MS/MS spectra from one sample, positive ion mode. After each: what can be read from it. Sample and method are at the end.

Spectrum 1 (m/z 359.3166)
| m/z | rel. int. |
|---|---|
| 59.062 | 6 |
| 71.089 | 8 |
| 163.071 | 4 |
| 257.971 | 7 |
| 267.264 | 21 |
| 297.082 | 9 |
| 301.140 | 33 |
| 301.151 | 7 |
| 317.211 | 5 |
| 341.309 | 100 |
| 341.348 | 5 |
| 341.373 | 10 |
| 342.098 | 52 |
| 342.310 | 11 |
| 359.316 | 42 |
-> The ion is C21H43O4+. tR 224 s.

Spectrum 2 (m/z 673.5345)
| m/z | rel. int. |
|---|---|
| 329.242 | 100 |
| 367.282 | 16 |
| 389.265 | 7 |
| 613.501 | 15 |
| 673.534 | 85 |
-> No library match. Tentative formulas, best first: C37H73N2O8+ 0.18. tR 195 s.

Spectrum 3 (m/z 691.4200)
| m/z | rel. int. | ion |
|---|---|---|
| 301.141 | 32 | C16H22NaO4+ |
| 413.266 | 100 |  |
| 691.417 | 45 | precursor |
-> Best ion formula, uncertain: C40H60NaO8+. A better scan would help confirm this. tR 225 s.

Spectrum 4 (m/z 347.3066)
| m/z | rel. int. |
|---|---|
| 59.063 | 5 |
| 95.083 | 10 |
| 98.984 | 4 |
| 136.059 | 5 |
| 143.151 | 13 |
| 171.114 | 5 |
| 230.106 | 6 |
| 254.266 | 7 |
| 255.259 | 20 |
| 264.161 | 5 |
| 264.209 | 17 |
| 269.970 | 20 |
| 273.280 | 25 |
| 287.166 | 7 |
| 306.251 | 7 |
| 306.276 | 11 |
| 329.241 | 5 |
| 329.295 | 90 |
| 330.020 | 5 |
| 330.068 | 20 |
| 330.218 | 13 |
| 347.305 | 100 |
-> Best ion formula, uncertain: C20H41O4+. What was isolated is the M+2 isotope of that ion. tR 192 s.

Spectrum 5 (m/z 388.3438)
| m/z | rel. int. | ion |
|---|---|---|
| 101.060 | 9 | C5H9O2+ |
| 111.044 | 15 | C6H7O2+ |
| 129.054 | 52 | C6H9O3+ |
| 147.066 | 16 | C6H11O4+ |
| 241.181 | 15 |  |
| 259.190 | 25 | C14H27O4+ |
| 371.316 | 100 | C22H43O4+ |
| 388.347 | 14 |  |
-> [M+NH4]+ of C22H42O4, probably Di(2-ethylhexyl) adipate, CCCCC(CC)COC(=O)CCCCC(=O)OCC(CC)CCCC. Likely class: Fatty Acyls. tR 224 s.
Possible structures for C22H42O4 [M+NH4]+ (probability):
  Di(2-ethylhexyl) adipate, CCCCC(CC)COC(=O)CCCCC(=O)OCC(CC)CCCC (0.85)
  Dioctyl adipate, CCCCCCCCOC(=O)CCCCC(=O)OCCCCCCCC (0.07)
  something else (0.08)

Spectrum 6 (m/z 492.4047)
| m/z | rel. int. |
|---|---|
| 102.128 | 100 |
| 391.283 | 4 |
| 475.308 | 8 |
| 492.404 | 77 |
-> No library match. Tentative formulas, best first: C30H54NO4+ 0.52. The first would be C30H53NO4 as [M+H]+. If C30H54NO4+: fragments: 391.283 C24H39O4+, 102.128 C6H16N+. tR 209 s.

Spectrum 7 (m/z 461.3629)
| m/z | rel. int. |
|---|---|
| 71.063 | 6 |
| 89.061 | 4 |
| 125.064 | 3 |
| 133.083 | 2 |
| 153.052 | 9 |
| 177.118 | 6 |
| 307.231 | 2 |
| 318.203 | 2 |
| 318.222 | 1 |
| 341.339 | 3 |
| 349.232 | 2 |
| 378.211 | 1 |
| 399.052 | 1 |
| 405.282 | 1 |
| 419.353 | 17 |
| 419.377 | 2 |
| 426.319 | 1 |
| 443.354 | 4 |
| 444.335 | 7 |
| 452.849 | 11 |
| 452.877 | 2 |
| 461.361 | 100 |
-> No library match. Formula: undetermined. Losses from the precursor: NH3 to 444.335, H2O to 443.354, C2H2O to 419.353. Low-mass fragments fit 89.061 C4H9O2+. Often a marker: 89.061 (polyethylene glycol unit); isomers are possible. tR 231 s.

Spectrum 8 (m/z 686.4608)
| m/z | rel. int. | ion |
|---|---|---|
| 149.023 | 28 | C8H5O3+ |
| 167.034 | 7 | C8H7O4+ |
| 205.085 | 7 | C12H13O3+ |
| 279.159 | 36 | C16H23O4+ |
| 391.284 | 100 | C24H39O4+ |
| 408.300 | 8 |  |
| 686.461 | 15 | precursor |
-> Best ion formula, uncertain: C40H64NO8+. Another ion of the same compound would help confirm this. tR 203 s.

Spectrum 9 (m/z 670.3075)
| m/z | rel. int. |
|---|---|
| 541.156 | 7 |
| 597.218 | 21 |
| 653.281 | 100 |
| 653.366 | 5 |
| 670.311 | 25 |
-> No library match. Tentative formulas, best first: C32H48NO14+ 0.40. Losses from the precursor: NH3 to 653.281. tR 225 s.

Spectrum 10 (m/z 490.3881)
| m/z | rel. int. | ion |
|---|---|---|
| 59.061 | 1 |  |
| 83.085 | 2 | C6H11+ |
| 88.113 | 1 | C5H14N+ |
| 100.113 | 30 | C6H14N+ |
| 149.021 | 1 |  |
| 318.121 | 4 |  |
| 389.283 | 2 |  |
| 391.286 | 1 | C24H39O4+ |
| 455.327 | 2 |  |
| 455.346 | 2 |  |
| 455.389 | 1 |  |
| 473.274 | 5 |  |
| 479.321 | 2 |  |
| 490.387 | 100 | precursor |
-> Likely formula C30H51NO4 ([M+H]+, ion C30H52NO4+). A better scan would help confirm this. tR 219 s.

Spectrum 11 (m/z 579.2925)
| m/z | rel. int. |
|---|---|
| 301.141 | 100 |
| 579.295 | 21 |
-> Best ion formula, uncertain: C32H44NaO8+. tR 192 s.

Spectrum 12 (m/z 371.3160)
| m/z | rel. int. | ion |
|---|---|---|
| 57.072 | 5 |  |
| 59.062 | 38 |  |
| 71.087 | 5 |  |
| 83.050 | 6 | C5H7O+ |
| 88.113 | 4 |  |
| 101.059 | 17 | C5H9O2+ |
| 111.043 | 27 |  |
| 129.054 | 75 | C6H9O3+ |
| 147.064 | 15 | C6H11O4+ |
| 179.093 | 5 |  |
| 197.099 | 8 |  |
| 241.179 | 21 | C14H25O3+ |
| 259.190 | 25 | C14H27O4+ |
| 293.025 | 5 |  |
| 311.028 | 6 |  |
| 311.290 | 7 |  |
| 312.295 | 47 |  |
| 329.173 | 4 |  |
| 353.319 | 4 |  |
| 354.304 | 6 |  |
| 354.338 | 11 |  |
| 371.316 | 100 | precursor |
-> Likely formula C22H42O4 ([M+H]+, ion C22H43O4+). Likely class: Fatty Acyls. A better scan would help confirm this. tR 214 s.
Possible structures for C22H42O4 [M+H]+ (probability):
  Dioctyl adipate, CCCCCCCCOC(=O)CCCCC(=O)OCCCCCCCC (0.29)
  Di(2-ethylhexyl) adipate, CCCCC(CC)COC(=O)CCCCC(=O)OCC(CC)CCCC (0.17)
  something else (0.54)

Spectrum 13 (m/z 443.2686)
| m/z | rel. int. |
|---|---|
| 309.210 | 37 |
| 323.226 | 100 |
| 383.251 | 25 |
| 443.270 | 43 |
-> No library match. Tentative formulas, best first: C29H35N2O2+ 0.26. Losses from the precursor: C2H4O2 to 383.251. tR 192 s.

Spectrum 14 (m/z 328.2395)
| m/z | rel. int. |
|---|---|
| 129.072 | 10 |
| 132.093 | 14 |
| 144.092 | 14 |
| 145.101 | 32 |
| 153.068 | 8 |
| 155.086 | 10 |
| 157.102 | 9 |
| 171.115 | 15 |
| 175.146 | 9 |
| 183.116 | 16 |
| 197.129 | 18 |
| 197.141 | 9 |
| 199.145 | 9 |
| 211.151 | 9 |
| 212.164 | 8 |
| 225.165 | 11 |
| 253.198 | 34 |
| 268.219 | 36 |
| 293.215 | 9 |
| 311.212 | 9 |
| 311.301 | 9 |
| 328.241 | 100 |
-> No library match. Formula: undetermined. Losses from the precursor: NH3 to 311.212, C2H4O2 to 268.219. Low-mass fragments fit 157.102 C12H13+, 155.086 C12H11+, 145.101 C11H13+. tR 229 s.

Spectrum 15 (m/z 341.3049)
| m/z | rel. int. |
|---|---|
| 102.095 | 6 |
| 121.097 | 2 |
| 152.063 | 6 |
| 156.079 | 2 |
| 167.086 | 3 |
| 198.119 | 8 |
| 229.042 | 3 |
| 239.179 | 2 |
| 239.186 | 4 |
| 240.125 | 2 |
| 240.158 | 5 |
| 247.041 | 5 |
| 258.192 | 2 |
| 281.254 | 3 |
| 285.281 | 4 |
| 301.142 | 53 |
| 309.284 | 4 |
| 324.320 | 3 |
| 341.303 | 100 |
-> The ion is C21H41O3+. Another ion of the same compound would help confirm this. tR 224 s.

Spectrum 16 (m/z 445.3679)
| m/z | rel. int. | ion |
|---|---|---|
| 59.062 | 5 |  |
| 71.088 | 3 |  |
| 83.084 | 3 | C6H11+ |
| 97.104 | 5 |  |
| 111.121 | 7 |  |
| 125.130 | 3 |  |
| 129.008 | 3 |  |
| 147.021 | 7 |  |
| 149.058 | 3 |  |
| 165.090 | 15 | C10H13O2+ |
| 167.069 | 35 | C9H11O3+ |
| 186.117 | 5 |  |
| 191.110 | 4 |  |
| 203.106 | 6 | C13H15O2+ |
| 205.122 | 3 | C13H17O2+ |
| 231.137 | 8 | C15H19O2+ |
| 305.046 | 3 |  |
| 361.097 | 5 |  |
| 409.346 | 12 | C29H45O+ |
| 417.154 | 16 |  |
| 427.355 | 47 | C29H47O2+ |
| 445.368 | 100 | precursor |
-> Best ion formula, uncertain: C29H49O3+. tR 227 s.

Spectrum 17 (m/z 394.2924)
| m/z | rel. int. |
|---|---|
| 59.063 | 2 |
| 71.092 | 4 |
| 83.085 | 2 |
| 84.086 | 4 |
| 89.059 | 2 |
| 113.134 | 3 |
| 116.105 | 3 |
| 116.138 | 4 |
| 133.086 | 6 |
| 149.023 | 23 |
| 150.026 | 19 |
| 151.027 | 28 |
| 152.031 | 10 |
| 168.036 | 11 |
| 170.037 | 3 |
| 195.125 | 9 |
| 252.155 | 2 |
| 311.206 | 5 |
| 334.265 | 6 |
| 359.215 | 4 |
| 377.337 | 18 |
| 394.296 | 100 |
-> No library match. Formula: undetermined. Low-mass fragments fit 89.059 C4H9O2+, 83.085 C6H11+. tR 204 s.

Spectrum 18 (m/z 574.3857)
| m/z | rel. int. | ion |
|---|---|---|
| 104.107 | 2 | C5H14NO+ |
| 149.023 | 17 | C8H5O3+ |
| 205.085 | 14 |  |
| 279.159 | 41 | C16H23O4+ |
| 296.186 | 2 |  |
| 369.337 | 2 | C23H45O3+ |
| 515.308 | 38 | C25H49NaO7P+ |
| 574.383 | 100 | precursor |
-> Likely formula C28H58NO7P ([M+Na]+, ion C28H58NNaO7P+). Likely class: Glycerophospholipids. tR 200 s.

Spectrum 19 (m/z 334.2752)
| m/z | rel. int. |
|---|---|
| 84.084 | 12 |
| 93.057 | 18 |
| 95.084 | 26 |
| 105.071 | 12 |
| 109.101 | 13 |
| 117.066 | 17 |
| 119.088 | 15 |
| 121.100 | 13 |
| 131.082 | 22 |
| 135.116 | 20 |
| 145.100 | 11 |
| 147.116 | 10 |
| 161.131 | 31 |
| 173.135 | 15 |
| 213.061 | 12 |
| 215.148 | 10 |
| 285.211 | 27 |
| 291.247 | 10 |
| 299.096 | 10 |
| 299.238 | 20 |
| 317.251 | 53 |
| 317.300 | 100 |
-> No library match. Formula: undetermined. Losses from the precursor: NH3 to 317.251, H2O + NH3 to 299.238. Low-mass fragments fit 109.101 C8H13+. tR 204 s.

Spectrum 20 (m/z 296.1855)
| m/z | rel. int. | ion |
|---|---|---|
| 149.024 | 100 | C8H5O3+ |
| 205.087 | 16 |  |
| 279.160 | 21 | C16H23O4+ |
-> [M+NH4]+ of C16H22O4; probably Dibutyl phthalate, CCCCOC(=O)c1ccccc1C(=O)OCCCC or a near isomer. Likely class: Benzene and substituted derivatives. tR 191 s.
Possible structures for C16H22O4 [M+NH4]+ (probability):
  Dibutyl phthalate, CCCCOC(=O)c1ccccc1C(=O)OCCCC (0.45)
  Diisobutyl phthalate, CC(C)COC(=O)c1ccccc1C(=O)OCC(C)C (0.03)
  something else (0.52)

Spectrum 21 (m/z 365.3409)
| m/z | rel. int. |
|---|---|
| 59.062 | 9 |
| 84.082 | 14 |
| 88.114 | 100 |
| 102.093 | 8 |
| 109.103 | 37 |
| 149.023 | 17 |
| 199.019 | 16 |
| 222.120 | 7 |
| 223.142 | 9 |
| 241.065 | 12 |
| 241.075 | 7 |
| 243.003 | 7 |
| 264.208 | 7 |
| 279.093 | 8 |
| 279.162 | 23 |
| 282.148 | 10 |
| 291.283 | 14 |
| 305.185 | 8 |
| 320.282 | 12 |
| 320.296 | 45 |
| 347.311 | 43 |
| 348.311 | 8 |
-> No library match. Formula: undetermined. Losses from the precursor: C2H7N to 320.282. tR 219 s.

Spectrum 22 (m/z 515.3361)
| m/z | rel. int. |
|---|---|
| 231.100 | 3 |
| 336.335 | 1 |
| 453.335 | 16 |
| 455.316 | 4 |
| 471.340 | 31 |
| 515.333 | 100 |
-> Best ion formula, uncertain: C29H48NaO6+. A better scan would help confirm this. tR 210 s.

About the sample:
Organism: Mus musculus
Medium: high fat diet for 10 weeks
Material: liver
Genotype: knockout
Method: QTOF positive mode
Project: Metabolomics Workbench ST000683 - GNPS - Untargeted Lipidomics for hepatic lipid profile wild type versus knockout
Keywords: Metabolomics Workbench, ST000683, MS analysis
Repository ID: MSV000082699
